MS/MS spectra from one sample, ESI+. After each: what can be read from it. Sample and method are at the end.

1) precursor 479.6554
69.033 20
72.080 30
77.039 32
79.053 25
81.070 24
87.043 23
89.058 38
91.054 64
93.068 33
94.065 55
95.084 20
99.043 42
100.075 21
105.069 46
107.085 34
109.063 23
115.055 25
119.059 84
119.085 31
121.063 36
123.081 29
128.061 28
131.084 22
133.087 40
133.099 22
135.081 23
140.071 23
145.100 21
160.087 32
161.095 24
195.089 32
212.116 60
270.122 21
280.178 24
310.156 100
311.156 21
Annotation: Low-mass fragments fit 160.087 C9H10N3+, 140.071 C7H10NO2+, 123.081 C8H11O+, 107.085 C8H11+, 94.065 C6H8N+, 81.070 C6H9+. Observed at 3.6 min.

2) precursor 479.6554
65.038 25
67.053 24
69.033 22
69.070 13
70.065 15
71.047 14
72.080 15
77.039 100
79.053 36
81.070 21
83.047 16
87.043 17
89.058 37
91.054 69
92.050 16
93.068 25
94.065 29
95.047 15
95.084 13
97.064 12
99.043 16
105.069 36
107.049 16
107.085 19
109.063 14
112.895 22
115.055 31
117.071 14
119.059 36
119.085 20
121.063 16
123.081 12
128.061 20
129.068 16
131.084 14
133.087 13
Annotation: Low-mass fragments fit 123.081 C8H11O+, 107.085 C8H11+, 107.049 C7H7O+, 94.065 C6H8N+, 92.050 C6H6N+, 81.070 C6H9+, 70.065 C4H8N+, 69.070 C5H9+. Observed at 3.6 min.

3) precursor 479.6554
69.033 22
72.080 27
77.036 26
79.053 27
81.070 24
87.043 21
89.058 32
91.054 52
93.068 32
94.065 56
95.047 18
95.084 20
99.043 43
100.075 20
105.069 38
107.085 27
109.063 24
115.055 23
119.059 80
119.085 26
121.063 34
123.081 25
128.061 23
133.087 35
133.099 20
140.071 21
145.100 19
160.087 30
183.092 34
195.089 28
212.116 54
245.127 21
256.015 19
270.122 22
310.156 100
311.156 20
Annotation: Low-mass fragments fit 160.087 C9H10N3+, 140.071 C7H10NO2+, 123.081 C8H11O+, 107.085 C8H11+, 94.065 C6H8N+, 81.070 C6H9+. Observed at 3.7 min.

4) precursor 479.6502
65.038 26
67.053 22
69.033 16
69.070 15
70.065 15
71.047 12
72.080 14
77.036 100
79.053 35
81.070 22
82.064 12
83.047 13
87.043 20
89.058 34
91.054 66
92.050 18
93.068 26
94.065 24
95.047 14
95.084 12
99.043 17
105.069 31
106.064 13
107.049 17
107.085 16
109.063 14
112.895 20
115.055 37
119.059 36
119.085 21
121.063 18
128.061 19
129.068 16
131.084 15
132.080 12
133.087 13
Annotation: Low-mass fragments fit 107.085 C8H11+, 107.049 C7H7O+, 94.065 C6H8N+, 92.050 C6H6N+, 81.070 C6H9+, 70.065 C4H8N+, 69.070 C5H9+. Observed at 3.7 min.

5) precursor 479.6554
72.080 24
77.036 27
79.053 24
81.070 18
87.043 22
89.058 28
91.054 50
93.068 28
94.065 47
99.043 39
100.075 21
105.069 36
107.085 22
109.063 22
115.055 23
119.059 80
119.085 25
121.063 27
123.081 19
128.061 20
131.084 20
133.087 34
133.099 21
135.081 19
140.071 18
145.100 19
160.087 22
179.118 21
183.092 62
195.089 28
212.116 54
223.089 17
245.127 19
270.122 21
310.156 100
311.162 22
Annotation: Low-mass fragments fit 160.087 C9H10N3+, 140.071 C7H10NO2+, 123.081 C8H11O+, 107.085 C8H11+, 94.065 C6H8N+, 81.070 C6H9+. Observed at 3.7 min.

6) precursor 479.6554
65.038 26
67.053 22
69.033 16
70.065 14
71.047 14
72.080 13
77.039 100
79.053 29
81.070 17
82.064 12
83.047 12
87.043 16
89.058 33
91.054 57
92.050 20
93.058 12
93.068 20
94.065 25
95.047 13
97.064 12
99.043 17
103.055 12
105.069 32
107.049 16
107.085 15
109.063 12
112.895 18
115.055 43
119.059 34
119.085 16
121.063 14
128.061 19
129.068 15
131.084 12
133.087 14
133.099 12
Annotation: Low-mass fragments fit 107.085 C8H11+, 107.049 C7H7O+, 103.055 C8H7+, 94.065 C6H8N+, 92.050 C6H6N+, 81.070 C6H9+, 70.065 C4H8N+. Observed at 3.7 min.

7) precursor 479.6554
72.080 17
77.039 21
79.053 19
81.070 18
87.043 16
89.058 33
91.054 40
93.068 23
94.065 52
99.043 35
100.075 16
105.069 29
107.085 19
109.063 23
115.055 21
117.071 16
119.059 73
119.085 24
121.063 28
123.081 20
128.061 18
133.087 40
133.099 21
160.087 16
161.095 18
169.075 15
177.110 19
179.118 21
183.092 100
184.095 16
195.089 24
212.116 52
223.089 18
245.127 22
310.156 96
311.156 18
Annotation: Low-mass fragments fit 160.087 C9H10N3+, 123.081 C8H11O+, 107.085 C8H11+, 94.065 C6H8N+, 81.070 C6H9+. Observed at 3.7 min.

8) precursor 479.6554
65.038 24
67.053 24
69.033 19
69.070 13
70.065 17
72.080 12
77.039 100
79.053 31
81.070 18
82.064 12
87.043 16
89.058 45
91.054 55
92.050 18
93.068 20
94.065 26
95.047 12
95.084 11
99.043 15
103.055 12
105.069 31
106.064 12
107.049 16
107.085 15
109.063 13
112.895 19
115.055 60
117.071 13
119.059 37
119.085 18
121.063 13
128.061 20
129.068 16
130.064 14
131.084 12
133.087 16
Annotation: Low-mass fragments fit 107.085 C8H11+, 107.049 C7H7O+, 103.055 C8H7+, 94.065 C6H8N+, 92.050 C6H6N+, 81.070 C6H9+, 70.065 C4H8N+, 69.070 C5H9+. Observed at 3.7 min.

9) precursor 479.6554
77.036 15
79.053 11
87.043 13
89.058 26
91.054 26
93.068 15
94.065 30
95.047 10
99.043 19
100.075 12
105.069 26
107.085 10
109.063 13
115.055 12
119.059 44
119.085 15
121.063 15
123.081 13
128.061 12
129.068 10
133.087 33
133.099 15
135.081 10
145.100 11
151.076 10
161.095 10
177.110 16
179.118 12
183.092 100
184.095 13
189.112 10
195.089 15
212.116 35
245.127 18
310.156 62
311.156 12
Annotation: Low-mass fragments fit 123.081 C8H11O+, 107.085 C8H11+, 94.065 C6H8N+. Observed at 3.7 min.

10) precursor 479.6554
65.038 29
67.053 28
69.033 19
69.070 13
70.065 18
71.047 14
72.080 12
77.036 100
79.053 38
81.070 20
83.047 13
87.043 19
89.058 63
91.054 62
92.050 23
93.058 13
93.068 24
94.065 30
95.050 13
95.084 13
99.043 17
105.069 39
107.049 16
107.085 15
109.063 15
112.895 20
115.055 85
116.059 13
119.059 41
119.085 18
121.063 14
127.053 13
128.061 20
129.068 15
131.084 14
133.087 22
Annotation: Low-mass fragments fit 107.085 C8H11+, 107.049 C7H7O+, 94.065 C6H8N+, 92.050 C6H6N+, 81.070 C6H9+, 70.065 C4H8N+, 69.070 C5H9+. Observed at 3.7 min.

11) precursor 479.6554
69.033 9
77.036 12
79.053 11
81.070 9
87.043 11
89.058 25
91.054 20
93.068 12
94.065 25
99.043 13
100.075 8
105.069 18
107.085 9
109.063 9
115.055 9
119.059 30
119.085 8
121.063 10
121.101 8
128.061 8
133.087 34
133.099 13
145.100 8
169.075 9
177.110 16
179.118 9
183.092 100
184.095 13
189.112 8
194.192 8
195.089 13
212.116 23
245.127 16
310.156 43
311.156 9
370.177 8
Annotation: Low-mass fragments fit 121.101 C9H13+, 107.085 C8H11+, 94.065 C6H8N+, 81.070 C6H9+. Observed at 3.7 min.

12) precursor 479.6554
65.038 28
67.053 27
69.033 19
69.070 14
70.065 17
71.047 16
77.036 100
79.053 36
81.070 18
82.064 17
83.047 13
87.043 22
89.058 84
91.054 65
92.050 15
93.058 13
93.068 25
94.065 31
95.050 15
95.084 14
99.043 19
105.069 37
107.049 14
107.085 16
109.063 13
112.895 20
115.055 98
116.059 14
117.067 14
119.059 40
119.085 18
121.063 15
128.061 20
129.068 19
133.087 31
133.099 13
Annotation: Low-mass fragments fit 107.085 C8H11+, 107.049 C7H7O+, 94.065 C6H8N+, 92.050 C6H6N+, 81.070 C6H9+, 70.065 C4H8N+, 69.070 C5H9+. Observed at 3.7 min.

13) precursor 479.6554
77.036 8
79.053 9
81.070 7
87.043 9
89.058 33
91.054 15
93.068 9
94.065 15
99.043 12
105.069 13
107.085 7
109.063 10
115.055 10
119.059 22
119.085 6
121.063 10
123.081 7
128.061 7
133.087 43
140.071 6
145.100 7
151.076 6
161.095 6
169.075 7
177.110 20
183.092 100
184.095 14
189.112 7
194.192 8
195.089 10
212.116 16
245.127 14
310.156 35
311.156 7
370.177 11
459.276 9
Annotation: Low-mass fragments fit 140.071 C7H10NO2+, 123.081 C8H11O+, 107.085 C8H11+, 94.065 C6H8N+, 81.070 C6H9+. Observed at 3.7 min.

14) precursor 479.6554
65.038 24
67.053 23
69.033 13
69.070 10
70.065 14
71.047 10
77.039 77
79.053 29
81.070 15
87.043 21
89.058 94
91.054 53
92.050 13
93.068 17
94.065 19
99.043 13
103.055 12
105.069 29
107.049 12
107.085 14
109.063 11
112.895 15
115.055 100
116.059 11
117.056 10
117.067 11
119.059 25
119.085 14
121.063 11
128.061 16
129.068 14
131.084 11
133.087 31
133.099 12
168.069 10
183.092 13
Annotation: Low-mass fragments fit 107.085 C8H11+, 107.049 C7H7O+, 103.055 C8H7+, 94.065 C6H8N+, 92.050 C6H6N+, 81.070 C6H9+, 70.065 C4H8N+, 69.070 C5H9+. Observed at 3.7 min.

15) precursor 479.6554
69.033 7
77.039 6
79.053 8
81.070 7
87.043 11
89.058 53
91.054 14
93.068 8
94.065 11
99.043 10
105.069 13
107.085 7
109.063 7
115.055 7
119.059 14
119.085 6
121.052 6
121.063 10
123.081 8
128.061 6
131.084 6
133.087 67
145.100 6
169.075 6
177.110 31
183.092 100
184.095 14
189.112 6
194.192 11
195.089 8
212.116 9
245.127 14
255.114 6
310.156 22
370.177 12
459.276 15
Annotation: Low-mass fragments fit 123.081 C8H11O+, 107.085 C8H11+, 94.065 C6H8N+, 81.070 C6H9+. Observed at 3.7 min.

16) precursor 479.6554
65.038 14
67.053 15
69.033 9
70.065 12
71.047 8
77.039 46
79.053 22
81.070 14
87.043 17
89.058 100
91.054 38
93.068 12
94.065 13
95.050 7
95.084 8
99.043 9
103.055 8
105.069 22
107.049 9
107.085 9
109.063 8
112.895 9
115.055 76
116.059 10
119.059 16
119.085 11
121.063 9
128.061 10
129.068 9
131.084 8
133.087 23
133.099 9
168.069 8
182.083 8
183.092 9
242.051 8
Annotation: Low-mass fragments fit 107.085 C8H11+, 107.049 C7H7O+, 103.055 C8H7+, 94.065 C6H8N+, 81.070 C6H9+, 70.065 C4H8N+. Observed at 3.7 min.

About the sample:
Study organism: Water
Method: in-house method, reversed-phase LC-HRMS
Material: river water passive sampler extract
Repository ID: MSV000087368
